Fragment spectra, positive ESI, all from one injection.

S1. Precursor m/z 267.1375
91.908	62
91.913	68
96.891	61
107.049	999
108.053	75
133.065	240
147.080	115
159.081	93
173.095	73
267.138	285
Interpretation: C18H19O2+; most likely C18H18O2 as [M+H]+. No structure assigned. Retention 222 s.
Fragment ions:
- 267.138 C18H19O2+ precursor
- 159.081 C11H11O+
- 147.080 C10H11O+
- 133.065 C9H9O+
- 107.049 C7H7O+
Chance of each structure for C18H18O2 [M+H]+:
- 8% 4b,5,6,10b,11,12-hexahydrochrysene-2,8-diol, Oc1ccc2c(c1)CCC1c3ccc(O)cc3CCC21
- 5% Oc1ccc2c(c1)CCC1(C2)Cc2ccc(O)cc2C1
- 4% Oc1ccc2c(c1)CC1(CC2)Cc2ccc(O)cc2C1
- 83% something else

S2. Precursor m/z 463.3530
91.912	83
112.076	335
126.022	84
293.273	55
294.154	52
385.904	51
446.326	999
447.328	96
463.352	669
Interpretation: Ion formula probably C27H47N2O4+. Retention 223 s.
Fragment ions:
- 463.352 C27H47N2O4+ precursor
- 446.326 C27H44NO4+
- 112.076 C6H10NO+

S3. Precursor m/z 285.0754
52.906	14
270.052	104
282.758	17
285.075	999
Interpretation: C16H13O5+; most likely C16H12O5 as [M+H]+. No structure assigned. Retention 224 s.
Fragment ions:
- 285.075 C16H13O5+ precursor
- 270.052 C15H10O5+•
Chance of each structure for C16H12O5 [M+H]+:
- 30% Genkwanin, COc1cc(O)c2c(=O)cc(-c3ccc(O)cc3)oc2c1
- 7% wogonin, COc1c(O)cc(O)c2c(=O)cc(-c3ccccc3)oc12
- 7% Negletein, COc1cc2oc(-c3ccccc3)cc(=O)c2c(O)c1O
- 6% Oroxylin A, COc1c(O)cc2oc(-c3ccccc3)cc(=O)c2c1O
- 6% Acacetin, COc1ccc(-c2cc(=O)c3c(O)cc(O)cc3o2)cc1
- 44% something else

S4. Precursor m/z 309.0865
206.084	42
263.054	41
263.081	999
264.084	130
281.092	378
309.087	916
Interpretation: [M+H]+ of C17H12N2O4, probably Flazin, O=C(O)c1cc2c([nH]c3ccccc32)c(-c2ccc(CO)o2)n1. Retention 228 s.
Fragment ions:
- 309.087 C17H13N2O4+ precursor
- 281.092 C16H13N2O3+
- 263.081 C16H11N2O2+
Chance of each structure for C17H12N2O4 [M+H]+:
- 75% Flazin, O=C(O)c1cc2c([nH]c3ccccc32)c(-c2ccc(CO)o2)n1
- 25% something else

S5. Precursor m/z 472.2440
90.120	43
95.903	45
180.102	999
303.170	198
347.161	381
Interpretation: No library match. Candidate ion formulas, none certain: C25H34N3O6+, score 0.30. Retention 229 s.

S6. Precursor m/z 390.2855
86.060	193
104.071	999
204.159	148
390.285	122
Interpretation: Ion formula probably C20H40NO6+. A better scan would help confirm this. Retention 230 s.
Fragment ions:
- 390.285 C20H40NO6+ precursor
- 204.159 C10H22NO3+
- 104.071 C4H10NO2+
- 86.060 C4H8NO+

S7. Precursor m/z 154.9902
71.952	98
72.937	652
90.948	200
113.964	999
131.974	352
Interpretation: Reads as inorganic or metal-containing ion. Retention 230 s.

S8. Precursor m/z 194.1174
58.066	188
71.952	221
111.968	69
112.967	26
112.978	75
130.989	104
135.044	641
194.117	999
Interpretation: C11H16NO2+; most likely C11H16NO2 as [M]+. No structure assigned. Retention 231 s.
Fragment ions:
- 194.117 C11H16NO2+ precursor
- 135.044 C8H7O2+
- 58.066 C3H8N+
Chance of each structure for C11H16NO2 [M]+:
- 48% (4-carboxyphenyl)methyl-trimethylazanium, C[N+](C)(C)Cc1ccc(C(=O)O)cc1
- 3% (3-carboxyphenyl)methyl-trimethylazanium, C[N+](C)(C)Cc1cccc(C(=O)O)c1
- 49% something else

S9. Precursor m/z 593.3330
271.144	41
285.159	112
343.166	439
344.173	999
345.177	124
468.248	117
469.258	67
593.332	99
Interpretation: C33H45N4O6+; most likely C33H44N4O6 as [M+H]+. No structure assigned. Likely class: Tetrapyrroles and derivatives. Retention 231 s.
Fragment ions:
- 593.332 C33H45N4O6+ precursor
- 469.258 C28H37O6+
- 468.248 C26H34N3O5+
- 344.173 C19H24N2O4+•
- 343.166 C19H23N2O4+
- 285.159 C17H21N2O2+
- 271.144 C16H19N2O2+
Chance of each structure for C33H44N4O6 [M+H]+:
- 16% CCC1=C(C)C(Cc2[nH]c(C=C3N=C(CC4NC(=O)C(C)C4CC)C(C)=C3CCC(=O)O)c(CCC(=O)O)c2C)NC1=O (in silico)
- 84% something else

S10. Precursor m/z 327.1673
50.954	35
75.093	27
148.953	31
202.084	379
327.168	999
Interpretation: C17H24N2NaO3+; most likely C17H24N2O3 as [M+Na]+. No structure assigned. Retention 235 s.
Fragment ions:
- 327.168 C17H24N2NaO3+ precursor
- 202.084 C10H13NNaO2+
- 75.093 C3H11N2+
Chance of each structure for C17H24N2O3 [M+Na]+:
- 10% Tilisolol, Cn1cc(OCC(O)CNC(C)(C)C)c2ccccc2c1=O
- 90% something else

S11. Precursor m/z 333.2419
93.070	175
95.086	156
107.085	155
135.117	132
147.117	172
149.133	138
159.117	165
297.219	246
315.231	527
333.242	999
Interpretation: [M+H]+ of C21H32O3; a weak lead is Alfaxalone, CC(=O)C1CCC2C3CCC4CC(O)CCC4(C)C3C(=O)CC12C or something close to it. Retention 237 s.
Fragment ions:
- 333.242 C21H33O3+ precursor
- 315.231 C21H31O2+
- 159.117 C12H15+
- 149.133 C11H17+
- 147.117 C11H15+
- 135.117 C10H15+
- 107.085 C8H11+
- 95.086 C7H11+
- 93.070 C7H9+
Chance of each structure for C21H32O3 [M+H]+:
- 22% Alfaxalone, CC(=O)C1CCC2C3CCC4CC(O)CCC4(C)C3C(=O)CC12C
- 4% CC(=O)C1CCC2C3CCC4CCC(O)CC4(C)C3C(=O)CC12C
- 3% CC(=O)C1CCC2C3CCC4CC(O)C(=O)CC4(C)C3CCC12C
- 71% something else

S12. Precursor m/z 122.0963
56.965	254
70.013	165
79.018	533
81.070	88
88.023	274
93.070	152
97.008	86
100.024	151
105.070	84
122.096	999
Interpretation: Ion formula probably C8H12N+. Retention 237 s.

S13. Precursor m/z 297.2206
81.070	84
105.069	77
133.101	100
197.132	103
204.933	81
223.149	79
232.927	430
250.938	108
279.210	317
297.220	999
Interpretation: Ion formula C21H29O+; adduct and structure open. A better scan would help confirm this. Retention 238 s.
Fragment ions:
- 297.220 C21H29O+ precursor
- 279.210 C21H27+
- 197.132 C15H17+
- 133.101 C10H13+
- 105.069 C8H9+
- 81.070 C6H9+
Chance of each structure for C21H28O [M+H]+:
- 15% CC(=O)C1CCC2C3=CC=C4C=CCCC4(C)C3CCC12C
- 6% CC(=O)C1CCC2C3C=CC4=CC=CCC4(C)C3CCC12C
- 6% CC(=O)C1=CCC2C3=CC=C4CCCCC4(C)C3CCC12C
- 73% something else

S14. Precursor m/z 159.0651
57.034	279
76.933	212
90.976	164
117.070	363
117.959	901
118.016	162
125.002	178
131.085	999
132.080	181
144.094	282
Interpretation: Ion formula probably C7H11O4+. A better scan would help confirm this. Retention 239 s.

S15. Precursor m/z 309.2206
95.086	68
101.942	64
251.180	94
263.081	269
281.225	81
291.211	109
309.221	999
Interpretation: Ion formula probably C22H29O+. Retention 241 s.
Fragment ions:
- 309.221 C22H29O+ precursor
- 291.211 C22H27+
- 281.225 C21H29+
- 251.180 C19H23+
- 95.086 C7H11+

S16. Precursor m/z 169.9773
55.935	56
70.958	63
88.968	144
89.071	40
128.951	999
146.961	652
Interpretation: Reads as inorganic or metal-containing ion. Retention 242 s.

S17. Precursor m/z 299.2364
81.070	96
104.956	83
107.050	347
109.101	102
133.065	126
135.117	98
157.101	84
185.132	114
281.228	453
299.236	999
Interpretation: Ion formula C21H31O+; adduct and structure open. Likely class: Steroids and steroid derivatives. Retention 250 s.
Fragment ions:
- 299.236 C21H31O+ precursor
- 185.132 C14H17+
- 157.101 C12H13+
- 135.117 C10H15+
- 133.065 C9H9O+
- 109.101 C8H13+
- 107.050 C7H7O+
- 81.070 C6H9+
Chance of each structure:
- 14% 5beta-pregnan-3,20-dione, CC(=O)C1CCC2C3CCC4CC(=O)CCC4(C)C3CCC12C as [M+H-H2O]+
- 6% C=CC1CCC2(C)C(=CCC3C4CCC(=O)C4(C)CCC32)C1 as [M+H]+
- 4% C=C1CC2C3CC=C4CC(C)CCC4(C)C3CCC2(C)C1=O as [M+H]+
- 4% CC12CCC3C(CCC4CCCCC43C)C1C=CC2=CC=O as [M+H]+
- 4% CC1=CC2=CCC3C(CCC4(C)C(C=O)CCC34)C2(C)CC1 as [M+H]+
- 68% something else

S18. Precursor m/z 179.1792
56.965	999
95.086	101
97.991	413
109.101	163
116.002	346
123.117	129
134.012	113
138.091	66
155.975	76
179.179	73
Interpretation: Ion formula C13H23+; adduct and structure open. Much of the strong signal is not assigned to this ion. Retention 250 s.

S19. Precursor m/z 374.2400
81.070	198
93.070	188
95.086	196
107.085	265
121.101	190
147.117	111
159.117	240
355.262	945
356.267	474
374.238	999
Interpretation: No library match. No formula scored well. Small ions: 159.117 C12H15+, 147.117 C11H15+, 121.101 C9H13+, 107.085 C8H11+, 95.086 C7H11+, 93.070 C7H9+, 81.070 C6H9+. Retention 256 s.

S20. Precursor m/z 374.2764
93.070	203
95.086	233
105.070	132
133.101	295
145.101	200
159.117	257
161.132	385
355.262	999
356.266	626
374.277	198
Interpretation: Ion formula C24H37O3+; adduct and structure open. What was isolated is the M+1 isotope of that ion. Retention 257 s.

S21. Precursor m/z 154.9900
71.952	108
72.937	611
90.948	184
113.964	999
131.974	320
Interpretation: Reads as inorganic or metal-containing ion. Retention 262 s.

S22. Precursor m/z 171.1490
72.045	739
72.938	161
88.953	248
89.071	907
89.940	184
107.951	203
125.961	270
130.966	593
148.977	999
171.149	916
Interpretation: Ion formula probably C9H19N2O+. Retention 266 s.

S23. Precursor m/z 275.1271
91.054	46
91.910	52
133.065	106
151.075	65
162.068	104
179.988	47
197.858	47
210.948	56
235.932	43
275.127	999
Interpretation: Ion formula probably C16H19O4+. Retention 266 s.
Fragment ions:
- 275.127 C16H19O4+ precursor
- 162.068 C10H10O2+•
- 151.075 C9H11O2+
- 133.065 C9H9O+
- 91.054 C7H7+

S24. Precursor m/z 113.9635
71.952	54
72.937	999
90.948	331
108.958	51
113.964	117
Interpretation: Reads as inorganic or metal-containing ion. Retention 268 s.

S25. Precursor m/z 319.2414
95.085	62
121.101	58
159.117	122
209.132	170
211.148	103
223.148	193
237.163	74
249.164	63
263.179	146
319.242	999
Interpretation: Ion formula probably C24H31+. Retention 269 s.
Fragment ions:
- 319.242 C24H31+ precursor
- 263.179 C20H23+
- 249.164 C19H21+
- 237.163 C18H21+
- 223.148 C17H19+
- 211.148 C16H19+
- 209.132 C16H17+
- 159.117 C12H15+
- 121.101 C9H13+
- 95.085 C7H11+

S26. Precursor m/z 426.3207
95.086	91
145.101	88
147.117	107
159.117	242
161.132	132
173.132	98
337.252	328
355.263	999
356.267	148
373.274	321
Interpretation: [M+NH4]+ of C24H40O5, probably Muricholic acid, CC(CCC(=O)O)C1CCC2C3C(O)C(O)C4CC(O)CCC4(C)C3CCC12C. Likely class: Steroids and steroid derivatives. Retention 271 s.
Fragment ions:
- 373.274 C24H37O3+
- 355.263 C24H35O2+
- 337.252 C24H33O+
- 173.132 C13H17+
- 161.132 C12H17+
- 159.117 C12H15+
- 147.117 C11H15+
- 145.101 C11H13+
- 95.086 C7H11+
Chance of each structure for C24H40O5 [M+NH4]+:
- 73% Muricholic acid, CC(CCC(=O)O)C1CCC2C3C(O)C(O)C4CC(O)CCC4(C)C3CCC12C
- 5% CC(CCC(=O)O)C1CCC2C3C(O)CC4CC(O)CCC4(C)C3C(O)CC12C
- 22% something else

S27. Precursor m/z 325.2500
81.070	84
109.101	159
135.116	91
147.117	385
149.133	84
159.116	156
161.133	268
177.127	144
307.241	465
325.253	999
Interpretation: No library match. No formula scored well. Small ions: 161.133 C12H17+, 159.116 C12H15+, 149.133 C11H17+, 147.117 C11H15+, 135.116 C10H15+, 109.101 C8H13+, 81.070 C6H9+. Retention 272 s.

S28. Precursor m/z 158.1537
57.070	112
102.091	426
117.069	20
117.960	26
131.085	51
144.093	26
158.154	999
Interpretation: C9H20NO+; most likely C9H19NO as [M+H]+. No structure assigned. A better scan would help confirm this. Retention 275 s.
Fragment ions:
- 158.154 C9H20NO+ precursor
- 102.091 C5H12NO+
- 57.070 C4H9+

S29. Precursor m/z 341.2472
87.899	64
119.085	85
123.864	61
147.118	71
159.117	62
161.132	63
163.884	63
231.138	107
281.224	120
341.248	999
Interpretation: Ion formula probably C23H33O2+. Likely class: Steroids and steroid derivatives. Retention 275 s.
Fragment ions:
- 341.248 C23H33O2+ precursor
- 231.138 C15H19O2+
- 161.132 C12H17+
- 159.117 C12H15+
- 147.118 C11H15+
- 119.085 C9H11+
Chance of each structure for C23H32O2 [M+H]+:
- 16% CC=C1CCC2C(=C1C)CC1C2CC=C2CC(OC(C)=O)CCC21C
- 15% C#CC1(OC(C)=O)CCC2C3CCC4CC=CCC4(C)C3CCC21C
- 10% C=C1CC2(C)CCC3C(CC=C4CC(OC(C)=O)CCC43C)C2C1=C
- 10% C=CC1=CCC2C3CC=C4CC(OC(C)=O)CCC4(C)C3CCC12C
- 4% CC(=O)OC1CCC2(C)C(=CCC3C4=CC(C)=C(C)C4(C)CCC32)C1
- 45% something else

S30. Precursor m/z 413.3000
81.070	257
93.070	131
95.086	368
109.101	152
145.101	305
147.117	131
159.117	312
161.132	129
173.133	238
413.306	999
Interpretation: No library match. No formula scored well. Small ions: 173.133 C13H17+, 161.132 C12H17+, 159.117 C12H15+, 147.117 C11H15+, 145.101 C11H13+, 109.101 C8H13+, 95.086 C7H11+, 93.070 C7H9+, 81.070 C6H9+. Retention 277 s.

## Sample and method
Source: Rattus norvegicus
Instrument: Q Exactive
Setting: site MI
Extract: 50% MeOH
Material: cecum
Method: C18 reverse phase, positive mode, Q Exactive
Dataset: CMI - SEED - Cecum Metabolomics
Repository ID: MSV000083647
